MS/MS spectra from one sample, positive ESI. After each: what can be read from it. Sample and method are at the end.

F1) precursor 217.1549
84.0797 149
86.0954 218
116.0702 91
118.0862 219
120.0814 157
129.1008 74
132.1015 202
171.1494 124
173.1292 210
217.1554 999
Losses from the precursor: CH2O2 to 171.1494. Assigned ions: 173.1292 C8H17N2O2+, 132.1015 C6H14NO2+, 120.0814 C8H10N+, 118.0862 C5H12NO2+. C10H21N2O3+; most likely C10H20N2O3 as [M+H]+. No structure assigned. Class: Carboxylic acids and derivatives. (p = 0.75). Elutes at 36 s.

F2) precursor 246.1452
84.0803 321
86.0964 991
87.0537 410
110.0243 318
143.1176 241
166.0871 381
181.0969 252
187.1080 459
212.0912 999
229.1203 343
Assigned ions: 187.1080 C8H15N2O3+, 166.0871 C9H12NO2+, 86.0964 C5H12N+. Ion formula C10H20N3O4+; adduct and structure open. Class: Carboxylic acids and derivatives. (p = 0.97). Elutes at 42 s.
Candidates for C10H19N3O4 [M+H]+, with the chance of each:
- Asparaginyl-Isoleucine, CCC(C)C(NC(=O)C(N)CC(N)=O)C(=O)O 15%
- none of these 85%

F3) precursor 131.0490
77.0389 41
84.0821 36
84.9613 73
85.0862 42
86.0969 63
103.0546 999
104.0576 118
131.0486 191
Losses from the precursor: CO to 103.0546. Ion formula C9H7O+; adduct and structure open. This scan alone may not settle the call. (p = 0.97). Elutes at 45 s.

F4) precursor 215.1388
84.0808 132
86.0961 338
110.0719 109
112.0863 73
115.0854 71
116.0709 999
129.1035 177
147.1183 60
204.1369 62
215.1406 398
Losses from the precursor: C5H7NO3 to 86.0961. Peaks explained: 116.0709 C5H10NO2+, 86.0961 C5H12N+. C10H19N2O3+; most likely C10H18N2O3 as [M+H]+. No structure assigned. Class: Carboxylic acids and derivatives. (p = 0.83). Elutes at 47 s.

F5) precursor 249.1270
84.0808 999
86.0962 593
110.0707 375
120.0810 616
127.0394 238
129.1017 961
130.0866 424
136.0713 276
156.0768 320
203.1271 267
Fragments with one fitting formula: 86.0962 C5H12N+, 84.0808 C5H10N+. Commonly read as 86.0962 (leucine or isoleucine immonium), 84.0808 (lysine or pipecolate immonium), though other structures fit. Tentative formulas, best first: C10H21N2O3S+, score 0.25. Elutes at 55 s.

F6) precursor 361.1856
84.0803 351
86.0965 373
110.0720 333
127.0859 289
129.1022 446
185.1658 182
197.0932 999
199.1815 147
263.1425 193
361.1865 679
Fragments with one fitting formula: 86.0965 C5H12N+, 84.0803 C5H10N+. Commonly read as 86.0965 (leucine or isoleucine immonium), 84.0803 (lysine or pipecolate immonium), though other structures fit. Elutes at 56 s.

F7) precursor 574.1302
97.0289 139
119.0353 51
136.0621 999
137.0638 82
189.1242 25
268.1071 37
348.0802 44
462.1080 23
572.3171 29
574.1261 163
Assigned ions: 136.0621 C5H6N5+, 119.0353 C5H3N4+, 97.0289 C5H5O2+. Tentatively Nc1ncnc2c1ncn2C1OC(COP(=O)(O)OCC2OC(n3ccc(=O)[nH]c3=O)C(O)C2O)C(O)C1O or a related isomer (C19H24N7O12P, [M+H]+). (p = 0.51). Elutes at 57 s.
Candidates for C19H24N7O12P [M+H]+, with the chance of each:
- Nc1ncnc2c1ncn2C1OC(CO)C(OP(=O)(O)OCC2OC(n3ccc(=O)[nH]c3=O)C(O)C2O)C1O 16%
- Uridylyladenosine, Nc1ncnc2c1ncn2C1OC(COP(=O)(O)OC2C(CO)OC(n3ccc(=O)[nH]c3=O)C2O)C(O)C1O 7%
- Nc1ncnc2c1ncn2C1OC(COP(=O)(O)OCC2OC(n3ccc(=O)[nH]c3=O)C(O)C2O)C(O)C1O 3%
- none of these 74%

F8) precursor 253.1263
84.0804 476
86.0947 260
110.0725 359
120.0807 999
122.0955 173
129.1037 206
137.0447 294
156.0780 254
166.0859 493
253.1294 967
Fragments with one fitting formula: 84.0804 C5H10N+. Commonly read as 84.0804 (lysine or pipecolate immonium), though other structures fit. Elutes at 63 s.

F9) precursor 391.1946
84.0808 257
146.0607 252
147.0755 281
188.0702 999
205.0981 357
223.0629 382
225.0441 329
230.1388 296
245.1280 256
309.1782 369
Fragments with one fitting formula: 84.0808 C5H10N+. Commonly read as 84.0808 (lysine or pipecolate immonium), though other structures fit. Elutes at 88 s.

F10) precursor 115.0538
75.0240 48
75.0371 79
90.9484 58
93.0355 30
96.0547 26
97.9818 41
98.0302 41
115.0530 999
Tentative composition C9H7+. This scan alone may not settle the call. Elutes at 92 s.

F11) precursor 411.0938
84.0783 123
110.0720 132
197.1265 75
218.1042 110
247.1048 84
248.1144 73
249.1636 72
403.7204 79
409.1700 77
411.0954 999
Tentative composition C20H15F3N2NaO3+. Another ion of the same compound would help confirm this. Elutes at 105 s.

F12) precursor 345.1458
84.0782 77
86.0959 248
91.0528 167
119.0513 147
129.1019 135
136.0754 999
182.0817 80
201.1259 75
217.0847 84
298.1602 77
Fragment formulas: 182.0817 C9H12NO3+, 136.0754 C8H10NO+, 129.1019 C6H13N2O+, 86.0959 C5H12N+. [M+H]+ of C18H20N2O5; probably Tyr-Tyr, NC(Cc1ccc(O)cc1)C(=O)NC(Cc1ccc(O)cc1)C(=O)O or a near isomer. Class: Carboxylic acids and derivatives. (p = 0.75). Elutes at 112 s.
Candidates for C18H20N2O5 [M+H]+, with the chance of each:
- Tyr-Tyr, NC(Cc1ccc(O)cc1)C(=O)NC(Cc1ccc(O)cc1)C(=O)O 22%
- none of these 78%

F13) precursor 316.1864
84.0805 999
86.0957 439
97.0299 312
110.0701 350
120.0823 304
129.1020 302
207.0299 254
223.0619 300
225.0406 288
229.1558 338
Tentative composition C14H26N3O5+. The call may need more than this one scan. Elutes at 112 s.

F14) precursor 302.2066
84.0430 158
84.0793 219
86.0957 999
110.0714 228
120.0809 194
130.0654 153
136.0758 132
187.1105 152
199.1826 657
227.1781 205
Tentative composition C14H28N3O4+. This scan alone may not settle the call. (p = 0.86). Elutes at 118 s.
Candidates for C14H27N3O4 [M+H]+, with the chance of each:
- Leu-Ile-Gly, CCC(C)C(NC(=O)C(N)CC(C)C)C(=O)NCC(=O)O 6%
- Ile-Gly-Ile, CCC(C)C(N)C(=O)NCC(=O)NC(C(=O)O)C(C)CC 6%
- Leu-Gly-Ile, CCC(C)C(NC(=O)CNC(=O)C(N)CC(C)C)C(=O)O 6%
- CC(C)CC(N)C(=O)NCC(=O)NC(CC(C)C)C(=O)O 3%
- none of these 79%

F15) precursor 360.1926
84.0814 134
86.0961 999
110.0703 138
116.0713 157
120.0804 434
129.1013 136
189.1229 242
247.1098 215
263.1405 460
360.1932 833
Fragments with one fitting formula: 120.0804 C8H10N+, 116.0713 C5H10NO2+, 86.0961 C5H12N+, 84.0814 C5H10N+. Commonly read as 120.0804 (phenylalanine immonium), 86.0961 (leucine or isoleucine immonium), though other structures fit. Tentative formulas, best first: C19H26N3O4+, score 0.45. Elutes at 150 s.

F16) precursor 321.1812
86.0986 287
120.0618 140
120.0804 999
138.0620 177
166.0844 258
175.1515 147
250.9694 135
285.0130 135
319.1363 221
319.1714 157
Tentative composition C17H25N2O4+. Some main peaks are unassigned, so the spectrum may be mixed. Elutes at 180 s.

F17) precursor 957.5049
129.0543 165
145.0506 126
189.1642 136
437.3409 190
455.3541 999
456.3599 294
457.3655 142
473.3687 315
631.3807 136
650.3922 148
Fragment formulas: 455.3541 C30H47O3+, 437.3409 C30H45O2+, 129.0543 C6H9O3+. Tentative composition C48H77O19+. (p = 0.65). Elutes at 190 s.
Candidates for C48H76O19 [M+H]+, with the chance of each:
- CC1OC(OC2CC(C)(C)CC3C4=CC(=O)C5C6(C)CCC(OC7OC(C(=O)O)C(O)C(O)C7OC7OC(CO)C(O)C(O)C7O)C(C)(CO)C6CCC5(C)C4(C)CCC23C)C(O)C(O)C1O 10%
- CC1OC(OC2C(OC3C(OC4CCC5(C)C(CCC6(C)C5CC=C5C7CC(C)(C)CC(O)C7(C)C(=O)CC56CO)C4(C)C)OC(C(=O)O)C(O)C3O)OC(CO)C(O)C2O)C(O)C(O)C1O 6%
- CC1OC(OC2C(OC3C(OC4CCC5(C)C(CCC6(C)C5C(=O)C=C5C7CC(C)(C)CC(O)C7(C)CCC56C)C4(C)CO)OC(C(=O)O)C(O)C3O)OC(CO)C(O)C2O)C(O)C(O)C1O 5%
- CC1OC(OC2C(OC3C(OC4CCC5(C)C(CCC6(C)C5CC=C5C7CC(C)(C)CC(O)C7(C)CC(=O)C56C)C4(C)CO)OC(C(=O)O)C(O)C3O)OC(CO)C(O)C2O)C(O)C(O)C1O 5%
- none of these 74%

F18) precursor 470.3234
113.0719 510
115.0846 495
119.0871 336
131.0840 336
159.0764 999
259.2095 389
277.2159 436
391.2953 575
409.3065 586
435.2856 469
Losses from the precursor: H2O + NH3 to 435.2856. Fragments with one fitting formula: 159.0764 C6H11N2O3+, 113.0719 C5H9N2O+. Elutes at 192 s.

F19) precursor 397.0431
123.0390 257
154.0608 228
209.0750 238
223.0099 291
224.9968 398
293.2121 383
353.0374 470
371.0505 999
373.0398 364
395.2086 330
Fragments with one fitting formula: 154.0608 C6H8N3O2+. Elutes at 310 s.

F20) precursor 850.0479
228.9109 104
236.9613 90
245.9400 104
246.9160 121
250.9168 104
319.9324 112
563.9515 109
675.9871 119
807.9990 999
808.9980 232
Losses from the precursor: C3H6 to 807.9990. Elutes at 317 s.

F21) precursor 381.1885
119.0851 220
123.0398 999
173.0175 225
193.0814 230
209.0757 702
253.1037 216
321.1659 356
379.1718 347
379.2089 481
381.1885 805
Losses from the precursor: C2H4O2 to 321.1659. Fragments with one fitting formula: 119.0851 C9H11+. Elutes at 469 s.

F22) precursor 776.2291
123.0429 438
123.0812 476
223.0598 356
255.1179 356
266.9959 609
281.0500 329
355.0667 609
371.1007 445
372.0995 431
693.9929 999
Fragments with one fitting formula: 123.0812 C8H11O+. Elutes at 530 s.

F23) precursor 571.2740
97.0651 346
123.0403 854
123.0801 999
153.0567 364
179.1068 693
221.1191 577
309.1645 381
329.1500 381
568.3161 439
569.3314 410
No confident match or formula. Elutes at 566 s.

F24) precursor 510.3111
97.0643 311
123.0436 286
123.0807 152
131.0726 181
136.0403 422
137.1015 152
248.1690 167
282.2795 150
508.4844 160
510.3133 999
No confident match or formula. Elutes at 577 s.

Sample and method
Organism or sample type: Paraeggerthella hongkongensis
Instrument: maXis
Preparation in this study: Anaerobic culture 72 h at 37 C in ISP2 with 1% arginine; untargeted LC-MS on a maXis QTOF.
Study design: Thirty isolates of Eggerthella lenta and a few related species were grown for 72 h in ISP2 medium with 1% arginine under anaerobic conditions. Each isolate was analysed in triplicate by untargeted LC-MS, with blanks included. The design compares metabolite profiles across strains.
Time: 72 h
Setting: anaerobic, 37 C
Medium: ISP2 with 1% arginine
Method: maXis
Strain: RC22A
Project: UCSF E lenta cultures of 30 isolates
Repository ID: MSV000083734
